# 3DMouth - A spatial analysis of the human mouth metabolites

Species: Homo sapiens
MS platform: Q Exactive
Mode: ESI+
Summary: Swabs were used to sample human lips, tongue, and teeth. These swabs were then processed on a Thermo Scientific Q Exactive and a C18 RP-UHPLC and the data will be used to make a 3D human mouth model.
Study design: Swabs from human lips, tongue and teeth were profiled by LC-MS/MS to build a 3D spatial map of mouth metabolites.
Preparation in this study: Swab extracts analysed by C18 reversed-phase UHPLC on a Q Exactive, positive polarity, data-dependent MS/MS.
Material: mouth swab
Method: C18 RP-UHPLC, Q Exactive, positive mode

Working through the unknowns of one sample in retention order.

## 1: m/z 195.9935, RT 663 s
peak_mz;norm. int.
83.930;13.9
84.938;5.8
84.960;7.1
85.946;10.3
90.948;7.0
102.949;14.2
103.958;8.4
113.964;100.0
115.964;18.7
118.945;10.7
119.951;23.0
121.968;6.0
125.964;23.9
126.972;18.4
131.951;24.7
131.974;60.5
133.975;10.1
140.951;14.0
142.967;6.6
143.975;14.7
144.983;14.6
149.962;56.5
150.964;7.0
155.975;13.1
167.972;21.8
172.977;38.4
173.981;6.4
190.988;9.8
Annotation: Likely inorganic or metal-containing ion.

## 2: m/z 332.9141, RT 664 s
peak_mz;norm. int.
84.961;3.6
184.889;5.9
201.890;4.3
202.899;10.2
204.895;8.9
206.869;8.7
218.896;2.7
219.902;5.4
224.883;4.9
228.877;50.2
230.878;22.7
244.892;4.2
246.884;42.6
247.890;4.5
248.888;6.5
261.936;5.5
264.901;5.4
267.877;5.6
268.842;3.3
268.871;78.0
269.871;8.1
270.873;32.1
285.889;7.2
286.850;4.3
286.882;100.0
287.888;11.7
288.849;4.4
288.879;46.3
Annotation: Likely inorganic or metal-containing ion.

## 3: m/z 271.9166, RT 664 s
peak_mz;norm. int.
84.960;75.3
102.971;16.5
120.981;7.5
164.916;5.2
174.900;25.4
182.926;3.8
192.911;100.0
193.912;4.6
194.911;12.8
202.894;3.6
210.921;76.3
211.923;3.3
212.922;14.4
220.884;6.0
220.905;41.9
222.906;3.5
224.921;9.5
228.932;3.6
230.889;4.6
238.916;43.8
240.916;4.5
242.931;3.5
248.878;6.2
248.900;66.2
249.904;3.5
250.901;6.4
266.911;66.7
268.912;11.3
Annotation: Likely inorganic or metal-containing ion.

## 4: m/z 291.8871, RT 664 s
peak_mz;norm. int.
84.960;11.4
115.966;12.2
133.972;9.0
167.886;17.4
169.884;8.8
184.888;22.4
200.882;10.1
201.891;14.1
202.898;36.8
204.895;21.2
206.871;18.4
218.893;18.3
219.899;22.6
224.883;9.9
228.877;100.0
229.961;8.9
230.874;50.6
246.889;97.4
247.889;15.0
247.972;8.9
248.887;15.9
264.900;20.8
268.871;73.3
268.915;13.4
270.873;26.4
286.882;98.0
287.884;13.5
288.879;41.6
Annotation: Likely inorganic or metal-containing ion.

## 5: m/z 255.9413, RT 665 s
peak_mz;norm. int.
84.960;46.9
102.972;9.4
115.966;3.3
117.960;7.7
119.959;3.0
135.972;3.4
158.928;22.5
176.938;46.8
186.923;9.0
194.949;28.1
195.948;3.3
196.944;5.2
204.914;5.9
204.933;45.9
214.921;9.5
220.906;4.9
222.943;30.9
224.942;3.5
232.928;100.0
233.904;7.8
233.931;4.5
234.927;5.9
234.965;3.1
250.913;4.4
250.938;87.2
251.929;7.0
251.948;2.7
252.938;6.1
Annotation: Likely inorganic or metal-containing ion.

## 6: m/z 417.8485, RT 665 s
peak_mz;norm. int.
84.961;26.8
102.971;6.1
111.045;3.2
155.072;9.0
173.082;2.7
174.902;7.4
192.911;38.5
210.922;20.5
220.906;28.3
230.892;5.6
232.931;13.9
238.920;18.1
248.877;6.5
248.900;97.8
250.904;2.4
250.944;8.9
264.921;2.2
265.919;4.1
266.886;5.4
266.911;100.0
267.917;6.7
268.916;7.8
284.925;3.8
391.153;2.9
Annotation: Likely inorganic or metal-containing ion.

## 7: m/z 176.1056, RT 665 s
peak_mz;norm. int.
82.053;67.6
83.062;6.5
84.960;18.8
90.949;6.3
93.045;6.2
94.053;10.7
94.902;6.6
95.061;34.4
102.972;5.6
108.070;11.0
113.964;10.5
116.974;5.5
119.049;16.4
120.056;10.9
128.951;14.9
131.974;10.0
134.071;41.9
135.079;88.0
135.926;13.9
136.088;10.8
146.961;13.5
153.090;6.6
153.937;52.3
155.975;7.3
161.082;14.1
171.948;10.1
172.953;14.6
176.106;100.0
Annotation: By mass alone: 83.062 C4H7N2+.

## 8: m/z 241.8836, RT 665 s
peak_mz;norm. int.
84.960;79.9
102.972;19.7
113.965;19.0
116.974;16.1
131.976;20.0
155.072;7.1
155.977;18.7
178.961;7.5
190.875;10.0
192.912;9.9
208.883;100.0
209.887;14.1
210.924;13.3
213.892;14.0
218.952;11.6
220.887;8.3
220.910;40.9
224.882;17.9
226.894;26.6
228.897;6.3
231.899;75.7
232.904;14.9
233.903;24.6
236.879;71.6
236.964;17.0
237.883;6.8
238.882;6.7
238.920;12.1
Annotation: Likely inorganic or metal-containing ion.

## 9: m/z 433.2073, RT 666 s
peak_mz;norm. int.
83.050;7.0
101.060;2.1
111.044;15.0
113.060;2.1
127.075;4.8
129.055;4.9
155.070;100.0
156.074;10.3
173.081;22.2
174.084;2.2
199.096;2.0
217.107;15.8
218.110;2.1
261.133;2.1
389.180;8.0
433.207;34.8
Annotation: [M+H]+ of C20H32O10; best candidate, uncertain: 1,4,7,14,17,20-hexaoxacyclohexacosane-8,13,21,26-tetrone, O=C1CCCCC(=O)OCCOCCOC(=O)CCCCC(=O)OCCOCCO1.
Ranked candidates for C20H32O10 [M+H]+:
  1,4,7,14,17,20-hexaoxacyclohexacosane-8,13,21,26-tetrone, O=C1CCCCC(=O)OCCOCCOC(=O)CCCCC(=O)OCCOCCO1 (0.67)
  none of these (0.33)
Peaks:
  m/z 433.207 precursor
  m/z 389.180 C18H29O9+ (C2H4O lost)
  m/z 217.107 C10H17O5+
  m/z 173.081 C8H13O4+
  m/z 129.055 C6H9O3+
  m/z 127.075 C7H11O2+
  m/z 111.044 C6H7O2+
  m/z 83.050 C5H7O+

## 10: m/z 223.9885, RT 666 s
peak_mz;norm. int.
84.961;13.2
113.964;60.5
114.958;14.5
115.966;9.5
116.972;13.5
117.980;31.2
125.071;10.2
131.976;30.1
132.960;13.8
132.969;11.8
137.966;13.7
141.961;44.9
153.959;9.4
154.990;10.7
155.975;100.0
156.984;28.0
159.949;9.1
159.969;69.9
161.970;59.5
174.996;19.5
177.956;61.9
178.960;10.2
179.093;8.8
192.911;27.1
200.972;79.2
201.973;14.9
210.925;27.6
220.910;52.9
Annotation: Likely inorganic or metal-containing ion.

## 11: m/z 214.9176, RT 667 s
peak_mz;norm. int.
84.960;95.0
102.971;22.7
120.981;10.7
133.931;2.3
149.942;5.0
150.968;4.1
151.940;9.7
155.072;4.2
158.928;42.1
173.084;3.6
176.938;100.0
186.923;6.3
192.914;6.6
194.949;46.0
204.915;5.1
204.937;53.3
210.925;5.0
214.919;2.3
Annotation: Likely inorganic or metal-containing ion.

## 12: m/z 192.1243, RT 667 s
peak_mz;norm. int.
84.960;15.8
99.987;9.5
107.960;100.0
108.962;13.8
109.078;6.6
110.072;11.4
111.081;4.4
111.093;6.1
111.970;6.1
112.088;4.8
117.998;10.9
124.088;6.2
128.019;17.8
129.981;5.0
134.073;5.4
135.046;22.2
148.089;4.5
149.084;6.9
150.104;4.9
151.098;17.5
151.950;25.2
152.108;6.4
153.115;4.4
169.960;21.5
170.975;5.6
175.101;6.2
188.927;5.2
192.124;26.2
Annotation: Tentative composition C9H14N5+. Some main peaks are unassigned, so the spectrum may be mixed.

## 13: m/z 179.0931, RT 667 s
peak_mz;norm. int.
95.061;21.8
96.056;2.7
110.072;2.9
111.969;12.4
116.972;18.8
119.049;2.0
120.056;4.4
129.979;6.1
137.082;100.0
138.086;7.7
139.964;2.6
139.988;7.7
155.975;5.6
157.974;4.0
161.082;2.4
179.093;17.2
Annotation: Tentative composition C8H11N4O+. A better scan would help confirm this.
Peaks:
  m/z 179.093 precursor
  m/z 137.082 C6H9N4+ (C2H2O lost)
  m/z 120.056 C6H6N3+ (C2H5NO lost)
  m/z 95.061 C5H7N2+ (C3H4N2O lost)

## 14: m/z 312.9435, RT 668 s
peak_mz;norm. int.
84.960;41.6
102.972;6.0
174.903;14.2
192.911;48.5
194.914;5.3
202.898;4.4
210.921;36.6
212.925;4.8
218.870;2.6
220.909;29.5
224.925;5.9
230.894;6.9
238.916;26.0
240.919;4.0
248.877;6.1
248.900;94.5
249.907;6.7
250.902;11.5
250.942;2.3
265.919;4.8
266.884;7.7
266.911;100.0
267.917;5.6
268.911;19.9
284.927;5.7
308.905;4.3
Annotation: Likely inorganic or metal-containing ion.

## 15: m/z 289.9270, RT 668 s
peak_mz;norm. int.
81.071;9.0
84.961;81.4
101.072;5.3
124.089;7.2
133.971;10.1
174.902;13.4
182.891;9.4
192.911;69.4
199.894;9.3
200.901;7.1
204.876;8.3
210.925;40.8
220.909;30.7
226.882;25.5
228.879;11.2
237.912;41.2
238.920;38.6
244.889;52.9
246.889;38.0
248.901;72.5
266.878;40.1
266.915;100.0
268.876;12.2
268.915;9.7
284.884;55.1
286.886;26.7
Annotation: Likely inorganic or metal-containing ion.

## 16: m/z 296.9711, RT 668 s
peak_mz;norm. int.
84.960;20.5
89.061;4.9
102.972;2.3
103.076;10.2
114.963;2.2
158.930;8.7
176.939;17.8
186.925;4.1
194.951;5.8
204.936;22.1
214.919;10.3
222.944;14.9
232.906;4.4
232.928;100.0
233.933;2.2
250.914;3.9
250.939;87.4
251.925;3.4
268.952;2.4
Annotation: Likely inorganic or metal-containing ion.

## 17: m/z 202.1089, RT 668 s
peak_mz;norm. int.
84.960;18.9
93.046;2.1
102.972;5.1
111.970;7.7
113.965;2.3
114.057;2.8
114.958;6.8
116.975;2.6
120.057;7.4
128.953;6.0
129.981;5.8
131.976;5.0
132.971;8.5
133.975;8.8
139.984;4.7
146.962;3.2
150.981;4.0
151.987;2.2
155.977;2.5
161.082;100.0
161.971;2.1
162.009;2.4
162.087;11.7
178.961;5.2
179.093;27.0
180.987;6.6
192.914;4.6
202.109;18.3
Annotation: Composition C10H12N5+; not identified further. A better scan would help confirm this.
Peaks:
  m/z 202.109 precursor
  m/z 161.082 C8H9N4+ (C2H3N lost)
  m/z 120.057 C6H6N3+ (C4H6N2 lost)

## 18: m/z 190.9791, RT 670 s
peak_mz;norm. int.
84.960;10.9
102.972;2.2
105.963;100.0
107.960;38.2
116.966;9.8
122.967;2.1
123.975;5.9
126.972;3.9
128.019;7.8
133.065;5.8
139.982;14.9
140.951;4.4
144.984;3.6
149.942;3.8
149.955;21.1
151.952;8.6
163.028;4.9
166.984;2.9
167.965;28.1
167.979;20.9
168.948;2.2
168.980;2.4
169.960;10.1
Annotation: Likely inorganic or metal-containing ion.

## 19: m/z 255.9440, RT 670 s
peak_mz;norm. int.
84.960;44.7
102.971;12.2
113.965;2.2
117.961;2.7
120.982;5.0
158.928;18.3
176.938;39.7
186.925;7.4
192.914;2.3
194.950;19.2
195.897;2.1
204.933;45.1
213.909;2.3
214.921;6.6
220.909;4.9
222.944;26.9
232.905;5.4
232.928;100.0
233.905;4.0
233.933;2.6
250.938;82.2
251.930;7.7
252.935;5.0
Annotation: Likely inorganic or metal-containing ion.
